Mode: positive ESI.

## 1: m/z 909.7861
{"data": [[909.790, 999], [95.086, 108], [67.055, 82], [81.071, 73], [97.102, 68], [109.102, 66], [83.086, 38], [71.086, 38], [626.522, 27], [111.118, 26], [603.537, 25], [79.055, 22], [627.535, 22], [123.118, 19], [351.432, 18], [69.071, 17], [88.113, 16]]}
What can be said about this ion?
Ion formula probably C57H106NaO6+. tR 13.6 min.
Peak formulas, by exact mass: 67.055: C5H7+; 69.071: C5H9+; 71.086: C5H11+; 79.055: C6H7+; 81.071: C6H9+; 83.086: C6H11+; 95.086: C7H11+; 97.102: C7H13+; 109.102: C8H13+; 111.118: C8H15+; 123.118: C9H15+; 909.790: C57H106NaO6+ (precursor)

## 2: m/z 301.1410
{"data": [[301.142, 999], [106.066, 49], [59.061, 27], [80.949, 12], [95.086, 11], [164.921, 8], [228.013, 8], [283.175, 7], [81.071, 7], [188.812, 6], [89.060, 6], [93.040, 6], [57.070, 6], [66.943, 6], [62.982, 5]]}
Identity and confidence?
Ion formula probably C16H22NaO4+. A better scan would help confirm this. tR 13.6 min.

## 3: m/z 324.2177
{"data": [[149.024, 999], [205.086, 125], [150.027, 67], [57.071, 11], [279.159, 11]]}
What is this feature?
Tentatively 2-O-(3-methylbutyl) 1-O-pentyl benzene-1,2-dicarboxylate, CCCCCOC(=O)c1ccccc1C(=O)OCCC(C)C or a related isomer (C18H26O4, [M+NH4]+). tR 13.6 min.
Peak formulas, by exact mass: 149.024: C8H5O3+

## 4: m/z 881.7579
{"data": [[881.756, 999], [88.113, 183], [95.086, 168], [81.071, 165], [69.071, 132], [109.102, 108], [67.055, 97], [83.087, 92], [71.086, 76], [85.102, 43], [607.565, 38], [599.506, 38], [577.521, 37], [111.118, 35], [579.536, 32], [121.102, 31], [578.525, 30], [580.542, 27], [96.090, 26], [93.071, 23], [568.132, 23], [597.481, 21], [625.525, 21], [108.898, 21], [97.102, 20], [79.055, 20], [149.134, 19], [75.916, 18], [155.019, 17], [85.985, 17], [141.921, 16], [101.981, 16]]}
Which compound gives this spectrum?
Ion formula probably C55H102NaO6+. tR 13.7 min.
Peak formulas, by exact mass: 67.055: C5H7+; 69.071: C5H9+; 71.086: C5H11+; 79.055: C6H7+; 81.071: C6H9+; 83.087: C6H11+; 85.102: C6H13+; 93.071: C7H9+; 95.086: C7H11+; 97.102: C7H13+; 109.102: C8H13+; 111.118: C8H15+; 121.102: C9H13+; 149.134: C11H17+; 881.756: C55H102NaO6+ (precursor)

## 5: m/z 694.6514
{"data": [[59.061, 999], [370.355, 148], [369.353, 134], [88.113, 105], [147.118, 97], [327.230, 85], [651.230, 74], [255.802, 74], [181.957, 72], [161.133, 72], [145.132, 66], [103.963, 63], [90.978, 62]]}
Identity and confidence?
Ion formula probably C47H84NO2+. A better scan would help confirm this. Some main peaks are unassigned, so the spectrum may be mixed. tR 13.7 min.

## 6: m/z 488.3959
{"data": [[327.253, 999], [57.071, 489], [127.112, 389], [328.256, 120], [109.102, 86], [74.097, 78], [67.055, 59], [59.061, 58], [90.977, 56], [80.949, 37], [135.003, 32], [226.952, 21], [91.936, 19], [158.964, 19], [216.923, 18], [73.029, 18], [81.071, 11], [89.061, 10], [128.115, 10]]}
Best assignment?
Ion formula probably C27H54NO6+. tR 13.7 min.
Peak formulas, by exact mass: 57.071: C4H9+; 67.055: C5H7+; 109.102: C8H13+; 127.112: C8H15O+; 327.253: C19H35O4+

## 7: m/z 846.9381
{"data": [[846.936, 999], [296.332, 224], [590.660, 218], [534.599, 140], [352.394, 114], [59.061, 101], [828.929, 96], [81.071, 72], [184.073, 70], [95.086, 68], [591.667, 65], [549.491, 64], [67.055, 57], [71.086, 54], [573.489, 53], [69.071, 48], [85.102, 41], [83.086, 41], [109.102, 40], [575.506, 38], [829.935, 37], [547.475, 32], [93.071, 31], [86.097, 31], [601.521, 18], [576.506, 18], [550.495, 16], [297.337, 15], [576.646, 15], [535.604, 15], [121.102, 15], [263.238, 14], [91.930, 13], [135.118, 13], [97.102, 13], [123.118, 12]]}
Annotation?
Losses from the precursor: H2O to 828.929. By mass alone: 135.118 C10H15+, 123.118 C9H15+, 121.102 C9H13+, 109.102 C8H13+, 97.102 C7H13+, 95.086 C7H11+, 93.071 C7H9+, 86.097 C5H12N+, 85.102 C6H13+, 83.086 C6H11+, 81.071 C6H9+, 71.086 C5H11+, 69.071 C5H9+, 67.055 C5H7+, 59.061 C2H7N2+. tR 13.7 min.

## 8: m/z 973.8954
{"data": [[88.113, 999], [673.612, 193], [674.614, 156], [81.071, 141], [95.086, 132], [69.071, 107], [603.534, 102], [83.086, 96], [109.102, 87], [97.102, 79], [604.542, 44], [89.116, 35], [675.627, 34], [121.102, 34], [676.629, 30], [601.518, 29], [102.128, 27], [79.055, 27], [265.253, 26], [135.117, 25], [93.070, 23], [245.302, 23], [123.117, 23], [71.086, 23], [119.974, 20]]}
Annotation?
Ion formula probably C61H117N2O6+. Another ion of the same compound would help confirm this. tR 13.7 min.
Peak formulas, by exact mass: 69.071: C5H9+; 81.071: C6H9+; 83.086: C6H11+; 88.113: C5H14N+; 95.086: C7H11+; 97.102: C7H13+; 109.102: C8H13+; 674.614: C43H80NO4+

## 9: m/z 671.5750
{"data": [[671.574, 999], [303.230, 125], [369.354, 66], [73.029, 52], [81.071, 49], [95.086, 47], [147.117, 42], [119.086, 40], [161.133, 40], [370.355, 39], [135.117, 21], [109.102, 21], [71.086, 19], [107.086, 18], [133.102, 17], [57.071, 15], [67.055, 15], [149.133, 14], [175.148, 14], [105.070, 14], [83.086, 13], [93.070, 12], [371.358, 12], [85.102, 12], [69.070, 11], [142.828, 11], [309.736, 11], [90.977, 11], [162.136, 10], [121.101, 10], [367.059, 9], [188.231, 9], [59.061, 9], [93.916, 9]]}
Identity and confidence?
A weak lead: CE 18:2, C45H76O2, [M+Na]+. tR 13.8 min.
Peak formulas, by exact mass: 57.071: C4H9+; 67.055: C5H7+; 69.070: C5H9+; 71.086: C5H11+; 73.029: C3H5O2+; 81.071: C6H9+; 83.086: C6H11+; 85.102: C6H13+; 93.070: C7H9+; 95.086: C7H11+; 105.070: C8H9+; 107.086: C8H11+; 109.102: C8H13+; 119.086: C9H11+; 121.101: C9H13+; 133.102: C10H13+; 135.117: C10H15+; 147.117: C11H15+; 149.133: C11H17+; 161.133: C12H17+; 175.148: C13H19+; 303.230: C18H32NaO2+; 369.354: C27H45+; 671.574: C45H76NaO2+ (precursor)

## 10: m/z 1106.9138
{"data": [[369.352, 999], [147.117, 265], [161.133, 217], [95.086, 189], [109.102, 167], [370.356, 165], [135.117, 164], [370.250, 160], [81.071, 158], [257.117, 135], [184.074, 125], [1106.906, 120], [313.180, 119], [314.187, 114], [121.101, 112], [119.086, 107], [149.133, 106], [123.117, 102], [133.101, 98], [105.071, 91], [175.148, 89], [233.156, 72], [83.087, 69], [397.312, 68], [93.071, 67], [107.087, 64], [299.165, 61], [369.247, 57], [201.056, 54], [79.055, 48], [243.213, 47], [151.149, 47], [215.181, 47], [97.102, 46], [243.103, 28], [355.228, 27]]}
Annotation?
By mass alone: 161.133 C12H17+, 149.133 C11H17+, 147.117 C11H15+, 135.117 C10H15+, 133.101 C10H13+, 123.117 C9H15+, 121.101 C9H13+, 119.086 C9H11+, 109.102 C8H13+, 107.087 C8H11+, 105.071 C8H9+, 95.086 C7H11+, 93.071 C7H9+, 83.087 C6H11+, 81.071 C6H9+. tR 13.8 min.

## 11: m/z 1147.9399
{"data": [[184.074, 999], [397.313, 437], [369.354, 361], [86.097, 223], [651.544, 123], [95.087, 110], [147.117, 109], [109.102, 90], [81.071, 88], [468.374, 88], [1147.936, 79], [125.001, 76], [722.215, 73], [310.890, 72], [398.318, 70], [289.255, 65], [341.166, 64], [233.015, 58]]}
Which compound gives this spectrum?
By mass alone: 147.117 C11H15+, 109.102 C8H13+, 95.087 C7H11+, 86.097 C5H12N+, 81.071 C6H9+. tR 13.8 min.

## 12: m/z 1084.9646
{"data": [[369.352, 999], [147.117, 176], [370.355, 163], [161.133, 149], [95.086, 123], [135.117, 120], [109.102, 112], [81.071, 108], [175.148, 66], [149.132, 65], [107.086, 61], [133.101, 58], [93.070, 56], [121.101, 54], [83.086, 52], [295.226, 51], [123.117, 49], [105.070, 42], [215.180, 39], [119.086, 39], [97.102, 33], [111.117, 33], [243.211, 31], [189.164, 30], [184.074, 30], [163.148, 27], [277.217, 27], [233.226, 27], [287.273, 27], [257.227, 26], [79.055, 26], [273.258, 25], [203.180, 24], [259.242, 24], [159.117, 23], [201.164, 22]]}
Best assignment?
By mass alone: 161.133 C12H17+, 149.132 C11H17+, 147.117 C11H15+, 135.117 C10H15+, 133.101 C10H13+, 121.101 C9H13+, 109.102 C8H13+, 107.086 C8H11+, 95.086 C7H11+, 93.070 C7H9+, 83.086 C6H11+, 81.071 C6H9+. tR 13.8 min.

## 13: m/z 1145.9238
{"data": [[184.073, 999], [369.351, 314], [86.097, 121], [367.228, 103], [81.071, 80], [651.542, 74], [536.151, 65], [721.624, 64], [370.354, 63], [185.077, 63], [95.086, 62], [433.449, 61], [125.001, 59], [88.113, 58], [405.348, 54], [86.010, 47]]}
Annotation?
By mass alone: 95.086 C7H11+, 88.113 C5H14N+, 86.097 C5H12N+, 81.071 C6H9+. tR 13.8 min.

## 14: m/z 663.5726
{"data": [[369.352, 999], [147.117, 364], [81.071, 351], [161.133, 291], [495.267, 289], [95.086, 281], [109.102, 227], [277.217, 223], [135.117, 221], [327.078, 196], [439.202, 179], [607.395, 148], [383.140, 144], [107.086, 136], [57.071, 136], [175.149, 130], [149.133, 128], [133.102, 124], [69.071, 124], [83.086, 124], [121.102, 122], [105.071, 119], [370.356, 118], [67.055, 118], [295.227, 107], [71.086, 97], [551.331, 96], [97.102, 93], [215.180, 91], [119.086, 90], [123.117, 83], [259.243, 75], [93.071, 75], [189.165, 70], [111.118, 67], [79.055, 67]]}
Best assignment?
C45H75O3+; most likely C45H74O3 as [M+H]+. No structure assigned. Likely class: Steroids and steroid derivatives. tR 13.9 min.
Peak formulas, by exact mass: 57.071: C4H9+; 67.055: C5H7+; 69.071: C5H9+; 71.086: C5H11+; 79.055: C6H7+; 81.071: C6H9+; 83.086: C6H11+; 93.071: C7H9+; 95.086: C7H11+; 97.102: C7H13+; 105.071: C8H9+; 107.086: C8H11+; 109.102: C8H13+; 111.118: C8H15+; 119.086: C9H11+; 121.102: C9H13+; 123.117: C9H15+; 133.102: C10H13+; 135.117: C10H15+; 147.117: C11H15+; 149.133: C11H17+; 161.133: C12H17+; 175.149: C13H19+; 189.165: C14H21+; 215.180: C16H23+; 259.243: C19H31+; 277.217: C18H29O2+; 295.227: C18H31O3+; 369.352: C27H45+

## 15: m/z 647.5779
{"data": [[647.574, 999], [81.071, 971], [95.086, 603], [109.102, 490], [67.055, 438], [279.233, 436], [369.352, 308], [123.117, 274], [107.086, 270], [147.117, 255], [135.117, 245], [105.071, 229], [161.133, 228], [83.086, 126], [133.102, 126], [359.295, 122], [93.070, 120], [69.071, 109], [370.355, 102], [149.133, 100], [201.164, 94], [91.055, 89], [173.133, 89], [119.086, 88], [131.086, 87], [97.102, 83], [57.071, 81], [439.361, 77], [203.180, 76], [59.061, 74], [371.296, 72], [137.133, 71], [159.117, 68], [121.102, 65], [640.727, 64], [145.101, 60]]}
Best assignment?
Formula candidates: C45H75O2+, score 0.60. Under C45H75O2+: main product ions: 439.361 C30H47O2+, 371.296 C25H39O2+, 369.352 C27H45+, 359.295 C24H39O2+, 279.233 C18H31O2+, 203.180 C15H23+, 201.164 C15H21+, 173.133 C13H17+, 161.133 C12H17+, 159.117 C12H15+, 149.133 C11H17+, 147.117 C11H15+, 145.101 C11H13+, 137.133 C10H17+, 135.117 C10H15+, 133.102 C10H13+, 131.086 C10H11+, 123.117 C9H15+, 121.102 C9H13+, 119.086 C9H11+, 109.102 C8H13+, 107.086 C8H11+, 105.071 C8H9+, 97.102 C7H13+, 95.086 C7H11+, 93.070 C7H9+, 91.055 C7H7+, 83.086 C6H11+, 81.071 C6H9+, 69.071 C5H9+, 67.055 C5H7+, 57.071 C4H9+. tR 13.9 min.

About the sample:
Sample origin: Homo sapiens
Preparation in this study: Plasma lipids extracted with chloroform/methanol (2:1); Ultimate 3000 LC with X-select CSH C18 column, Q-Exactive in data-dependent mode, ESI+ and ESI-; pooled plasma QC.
Material: plasma
Extract: chloroform/methanol (2:1)
Project: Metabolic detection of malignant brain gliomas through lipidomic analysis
Keywords: Malignant brain gliomas, Lipidomics
Repository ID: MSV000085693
